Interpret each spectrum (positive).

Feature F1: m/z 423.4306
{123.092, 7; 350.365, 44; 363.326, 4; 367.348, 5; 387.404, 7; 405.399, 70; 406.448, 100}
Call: Ion formula C27H55N2O+; adduct and structure open. A better scan would help confirm this. RT = 29.6 min

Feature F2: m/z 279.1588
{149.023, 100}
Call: Tentatively Dibutyl phthalate, CCCCOC(=O)c1ccccc1C(=O)OCCCC or a related isomer (C16H22O4, [M+H]+). Class: Benzene and substituted derivatives. (p = 0.52). RT = 29.4 min.
Annotated peaks: 149.023: C8H5O3+
Possible structures for C16H22O4 [M+H]+ (probability): Dibutyl phthalate, CCCCOC(=O)c1ccccc1C(=O)OCCCC: 52% | Diisobutyl phthalate, CC(C)COC(=O)c1ccccc1C(=O)OCC(C)C: 7% | MEHP, CCCCC(CC)COC(=O)c1ccccc1C(=O)O: 5% | none of these: 36%

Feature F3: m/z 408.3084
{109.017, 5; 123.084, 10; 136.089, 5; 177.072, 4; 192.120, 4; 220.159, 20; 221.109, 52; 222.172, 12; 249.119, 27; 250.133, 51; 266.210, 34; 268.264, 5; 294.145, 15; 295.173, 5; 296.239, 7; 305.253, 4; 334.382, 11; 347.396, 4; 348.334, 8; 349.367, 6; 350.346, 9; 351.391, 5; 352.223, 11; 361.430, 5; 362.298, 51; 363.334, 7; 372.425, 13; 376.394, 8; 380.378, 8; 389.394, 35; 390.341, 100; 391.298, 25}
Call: Tentative composition C24H42NO4+. A better scan would help confirm this. RT = 30.5 min

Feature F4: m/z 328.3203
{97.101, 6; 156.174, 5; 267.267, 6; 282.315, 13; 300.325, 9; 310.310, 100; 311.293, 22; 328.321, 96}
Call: Likely NAE 18:0, CCCCCCCCCCCCCCCCCC(=O)NCCO or a close isomer (C20H41NO2, [M+H]+). (p = 0.87). RT = 30.2 min.
Annotated peaks: 97.101: C7H13+ | 156.174: C10H22N+ | 267.267: C18H35O+ (loss of C2H7NO) | 282.315: C19H40N+ (loss of CH2O2) | 300.325: C19H42NO+ (loss of CO) | 310.310: C20H40NO+ (loss of H2O) | 311.293: C20H39O2+ (loss of NH3) | 328.321: precursor
Possible structures for C20H41NO2 [M+H]+ (probability): NAE 18:0, CCCCCCCCCCCCCCCCCC(=O)NCCO: 46% | none of these: 54%

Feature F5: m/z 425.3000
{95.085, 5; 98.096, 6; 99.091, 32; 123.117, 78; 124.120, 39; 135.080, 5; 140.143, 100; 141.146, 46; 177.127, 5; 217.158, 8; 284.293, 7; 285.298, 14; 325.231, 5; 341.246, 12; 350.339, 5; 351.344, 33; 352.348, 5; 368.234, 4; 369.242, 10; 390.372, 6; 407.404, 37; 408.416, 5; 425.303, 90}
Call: Fragments with one fitting formula: 140.143 C9H18N+, 123.117 C9H15+, 99.091 C5H11N2+, 98.096 C6H12N+, 95.085 C7H11+. RT = 29.8 min

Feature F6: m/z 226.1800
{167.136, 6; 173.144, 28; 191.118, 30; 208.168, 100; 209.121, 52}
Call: Tentative composition C13H24NO2+. Much of the strong signal is not assigned to this ion. RT = 30.4 min

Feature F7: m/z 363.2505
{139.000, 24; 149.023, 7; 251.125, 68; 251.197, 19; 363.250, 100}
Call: Likely Bis(2-ethylhexyl), CCCCC(CC)COC(=O)C=CC(=O)OCC(CC)CCCC or a close isomer (C20H36O4, [M+Na]+). Class: Fatty Acyls. (p = 0.76). RT = 30.3 min.
Annotated peaks: 139.000: C4H4NaO4+ | 251.125: C12H20NaO4+ | 251.197: C14H28NaO2+ | 363.250: precursor
Possible structures for C20H36O4 [M+Na]+ (probability): Bis(2-ethylhexyl), CCCCC(CC)COC(=O)C=CC(=O)OCC(CC)CCCC: 38% | 2-Butenedioic acid (2Z)-, dioctyl ester, CCCCCCCCOC(=O)C=CC(=O)OCCCCCCCC: 7% | bis(6-methylheptyl) (Z)-but-2-enedioate, CC(C)CCCCCOC(=O)C=CC(=O)OCCCCCC(C)C: 3% | none of these: 52%

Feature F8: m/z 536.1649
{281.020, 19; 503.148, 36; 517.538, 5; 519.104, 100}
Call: Likely siloxane background ion. A better scan would help confirm this. (p = 0.93). RT = 29.9 min

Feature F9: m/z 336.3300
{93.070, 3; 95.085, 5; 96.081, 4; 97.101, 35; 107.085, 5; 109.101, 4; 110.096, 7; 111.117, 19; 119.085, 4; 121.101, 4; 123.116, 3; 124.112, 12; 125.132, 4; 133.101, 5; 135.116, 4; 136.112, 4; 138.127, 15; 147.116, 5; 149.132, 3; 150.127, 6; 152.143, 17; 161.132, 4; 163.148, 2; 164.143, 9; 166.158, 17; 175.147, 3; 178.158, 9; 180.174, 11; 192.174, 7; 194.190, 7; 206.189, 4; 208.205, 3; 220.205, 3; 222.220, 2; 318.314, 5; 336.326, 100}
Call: Fragments with one fitting formula: 136.112 C9H14N+, 135.116 C10H15+, 133.101 C10H13+, 125.132 C9H17+, 124.112 C8H14N+, 123.116 C9H15+, 121.101 C9H13+, 119.085 C9H11+, 111.117 C8H15+, 110.096 C7H12N+, 109.101 C8H13+, 107.085 C8H11+, 97.101 C7H13+, 96.081 C6H10N+, 95.085 C7H11+, 93.070 C7H9+. RT = 30.1 min

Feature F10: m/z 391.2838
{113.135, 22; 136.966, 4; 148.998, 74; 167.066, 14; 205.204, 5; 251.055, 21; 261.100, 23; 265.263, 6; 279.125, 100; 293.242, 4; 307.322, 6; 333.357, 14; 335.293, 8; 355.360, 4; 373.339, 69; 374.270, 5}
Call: Ion formula C24H39O4+; adduct and structure open. A better scan would help confirm this. Much of the strong signal is not assigned to this ion. RT = 30.3 min

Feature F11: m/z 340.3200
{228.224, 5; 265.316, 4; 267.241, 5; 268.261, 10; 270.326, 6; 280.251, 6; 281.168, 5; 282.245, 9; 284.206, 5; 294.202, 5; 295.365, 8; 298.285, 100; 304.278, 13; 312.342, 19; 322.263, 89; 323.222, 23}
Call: Tentative composition C21H42NO2+. RT = 29.5 min

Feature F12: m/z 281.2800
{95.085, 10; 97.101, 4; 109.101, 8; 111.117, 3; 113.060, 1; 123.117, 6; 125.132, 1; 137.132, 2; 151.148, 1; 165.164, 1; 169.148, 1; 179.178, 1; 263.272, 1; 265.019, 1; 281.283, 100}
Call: C19H37O+; most likely C19H36O as [M+H]+. No structure assigned. (p = 0.72). RT = 30.0 min.
Annotated peaks: 95.085: C7H11+ | 97.101: C7H13+ | 109.101: C8H13+ | 111.117: C8H15+ | 123.117: C9H15+ | 125.132: C9H17+ | 137.132: C10H17+ | 151.148: C11H19+ | 165.164: C12H21+ | 179.178: C13H23+ | 263.272: C19H35+ (loss of H2O) | 281.283: precursor

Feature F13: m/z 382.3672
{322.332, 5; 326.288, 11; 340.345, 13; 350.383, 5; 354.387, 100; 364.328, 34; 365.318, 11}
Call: Ion formula C24H48NO2+; adduct and structure open. A better scan would help confirm this. RT = 29.5 min

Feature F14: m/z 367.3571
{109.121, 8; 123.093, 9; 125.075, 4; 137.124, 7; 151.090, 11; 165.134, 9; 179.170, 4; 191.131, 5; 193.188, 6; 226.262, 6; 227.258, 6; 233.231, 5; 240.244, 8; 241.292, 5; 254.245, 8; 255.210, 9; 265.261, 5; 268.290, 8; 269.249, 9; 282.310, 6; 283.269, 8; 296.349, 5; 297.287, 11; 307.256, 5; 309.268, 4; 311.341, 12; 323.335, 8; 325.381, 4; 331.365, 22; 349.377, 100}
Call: Ion formula C24H47O2+; adduct and structure open. A better scan would help confirm this. Much of the strong signal is not assigned to this ion. RT = 30.4 min

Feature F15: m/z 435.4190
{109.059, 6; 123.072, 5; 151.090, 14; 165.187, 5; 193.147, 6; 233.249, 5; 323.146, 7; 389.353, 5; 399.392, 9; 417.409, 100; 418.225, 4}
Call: Tentative composition C29H55O2+. (p = 0.80). RT = 29.5 min.
Annotated peaks: 417.409: C29H53O+ (loss of H2O)

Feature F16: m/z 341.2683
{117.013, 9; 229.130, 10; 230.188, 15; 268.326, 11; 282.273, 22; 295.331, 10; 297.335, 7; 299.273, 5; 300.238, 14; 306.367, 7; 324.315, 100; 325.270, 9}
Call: Ion formula C20H37O4+; adduct and structure open. This ion alone may not settle the call. Much of the strong signal is not assigned to this ion. RT = 30.2 min

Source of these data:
Organism: Homo sapiens
Instrument: LTQ Orbitrap Velos
Preparation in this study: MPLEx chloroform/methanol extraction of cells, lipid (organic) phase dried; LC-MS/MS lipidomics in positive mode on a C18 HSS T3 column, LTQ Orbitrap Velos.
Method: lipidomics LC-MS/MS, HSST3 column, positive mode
Time: 48 h
Material: primary lung fibroblasts
Treatment: mock infection (control)
Dataset: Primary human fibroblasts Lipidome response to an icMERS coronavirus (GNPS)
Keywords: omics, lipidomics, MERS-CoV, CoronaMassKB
